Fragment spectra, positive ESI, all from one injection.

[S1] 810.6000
MZ 81.0701 INT 50 = C6H9+
MZ 86.0965 INT 392 = C5H12N+
MZ 95.0855 INT 61 = C7H11+
MZ 124.9998 INT 49 = C2H6O4P+
MZ 146.9818 INT 698
MZ 184.0734 INT 999 = C5H15NO4P+
MZ 605.5510 INT 71 = C39H73O4+
MZ 626.5869 INT 61 = C42H76NO2+
MZ 627.5195 INT 154
MZ 628.5293 INT 81 = C40H70NO4+
MZ 750.5762 INT 59 = C44H81NO6P+ loss of C2H4O2
MZ 751.5201 INT 148
MZ 752.5239 INT 76 = C42H75NO8P+ loss of C4H10
MZ 810.5981 INT 174 = C46H85NO8P+ (precursor)
ID: Ion C46H85NO8P+, likely [M+H]+ of C46H84NO8P; structure open. Likely class: Glycerophospholipids. A better scan would help confirm this. Confidence 0.79. tR 7.7 min.

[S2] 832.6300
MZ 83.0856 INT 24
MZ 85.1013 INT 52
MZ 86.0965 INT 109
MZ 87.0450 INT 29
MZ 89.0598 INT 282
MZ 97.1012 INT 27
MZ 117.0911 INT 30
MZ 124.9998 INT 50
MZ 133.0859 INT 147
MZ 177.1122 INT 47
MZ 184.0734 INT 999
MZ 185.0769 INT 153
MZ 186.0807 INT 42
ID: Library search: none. No confident formula. Low-mass fragments fit 89.0598 C4H9O2+, 86.0965 C5H12N+, 85.1013 C6H13+. Possible markers: 89.0598 (polyethylene glycol unit). tR 7.8 min.

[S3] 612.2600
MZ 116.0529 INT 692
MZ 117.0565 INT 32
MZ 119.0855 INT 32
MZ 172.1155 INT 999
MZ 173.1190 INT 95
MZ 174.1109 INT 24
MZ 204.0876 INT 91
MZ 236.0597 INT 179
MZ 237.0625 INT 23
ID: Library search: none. Tentative formulas, best first: C31H43NNaO8S+ 0.11. tR 8.1 min.

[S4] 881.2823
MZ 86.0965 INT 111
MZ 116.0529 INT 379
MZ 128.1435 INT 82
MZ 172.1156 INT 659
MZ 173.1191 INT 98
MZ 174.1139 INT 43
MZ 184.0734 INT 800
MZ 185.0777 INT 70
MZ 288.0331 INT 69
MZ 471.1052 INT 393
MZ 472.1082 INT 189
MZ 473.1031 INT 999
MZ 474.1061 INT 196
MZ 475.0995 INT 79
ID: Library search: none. No confident formula. Low-mass fragments fit 128.1435 C8H18N+, 86.0965 C5H12N+. tR 8.1 min.

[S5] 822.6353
MZ 81.0700 INT 94 = C6H9+
MZ 83.0857 INT 197 = C6H11+
MZ 85.1013 INT 134 = C6H13+
MZ 86.0965 INT 704 = C5H12N+
MZ 95.0856 INT 102 = C7H11+
MZ 97.1012 INT 193 = C7H13+
MZ 146.9818 INT 859
MZ 184.0734 INT 999 = C5H15NO4P+
MZ 617.5875 INT 155 = C41H77O3+
MZ 639.5688 INT 155 = C43H75O3+
MZ 763.5612 INT 686 = C45H80O7P+ loss of C3H9N
MZ 764.5652 INT 421
MZ 765.5717 INT 115 = C44H80NO7P+•
MZ 822.6344 INT 436 = C48H89NO7P+ (precursor)
ID: Likely the lipid PC O-40:5 (C48H88NO7P, [M+H]+). A better scan would help confirm this. Confidence 0.76. tR 8.3 min.

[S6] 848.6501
MZ 81.0701 INT 108 = C6H9+
MZ 83.0857 INT 190 = C6H11+
MZ 86.0965 INT 565 = C5H12N+
MZ 95.0856 INT 124 = C7H11+
MZ 97.1012 INT 193 = C7H13+
MZ 111.1169 INT 76 = C8H15+
MZ 146.9818 INT 681
MZ 184.0734 INT 999 = C5H15NO4P+
MZ 643.6020 INT 100 = C43H79O3+
MZ 665.5840 INT 120
MZ 789.5769 INT 481 = C47H82O7P+ loss of C3H9N
MZ 790.5807 INT 278
MZ 791.5903 INT 104
MZ 848.6502 INT 283 = C50H91NO7P+ (precursor)
ID: Ion C50H91NO7P+, likely [M+H]+ of C50H90NO7P; structure open. A better scan would help confirm this. Confidence 0.78. tR 8.3 min.

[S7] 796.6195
MZ 83.0857 INT 101 = C6H11+
MZ 85.1013 INT 316 = C6H13+
MZ 86.0965 INT 715 = C5H12N+
MZ 97.1012 INT 104 = C7H13+
MZ 146.9818 INT 999 = C2H5NaO4P+
MZ 184.0734 INT 293
MZ 591.5709 INT 209
MZ 592.5748 INT 117
MZ 613.5533 INT 130
MZ 614.5563 INT 71
MZ 737.5456 INT 854 = C41H79NaO7P+ loss of C3H9N
MZ 738.5490 INT 459
MZ 739.5524 INT 80
MZ 796.6193 INT 506 = C44H88NNaO7P+ (precursor)
ID: Ion C44H88NNaO7P+, likely [M+Na]+ of C44H88NO7P; structure open. Likely class: Glycerophospholipids. Confidence 0.85. tR 8.3 min.

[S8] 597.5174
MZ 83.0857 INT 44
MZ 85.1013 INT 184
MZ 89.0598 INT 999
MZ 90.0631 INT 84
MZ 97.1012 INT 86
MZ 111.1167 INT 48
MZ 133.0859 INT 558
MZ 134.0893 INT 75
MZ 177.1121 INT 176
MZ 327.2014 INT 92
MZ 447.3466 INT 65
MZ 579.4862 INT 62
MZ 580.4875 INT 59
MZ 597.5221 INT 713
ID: [M+NH4]+ of C32H66O8; a weak lead is CCCCCCCCCCCCCCCCCCOCCOCCOCCOCCOCCOCCOCCO or something close to it. Likely class: Organooxygen compounds. What was isolated is the M+1 isotope of that ion. Confidence 0.56. tR 8.5 min.

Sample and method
Listed for the study as a whole: Homo sapiens, Propionibacterium acnes
MS platform: Q Exactive
Preparation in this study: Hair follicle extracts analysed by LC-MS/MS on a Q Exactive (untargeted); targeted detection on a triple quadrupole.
Study: hair follicles propimycin detection
MassIVE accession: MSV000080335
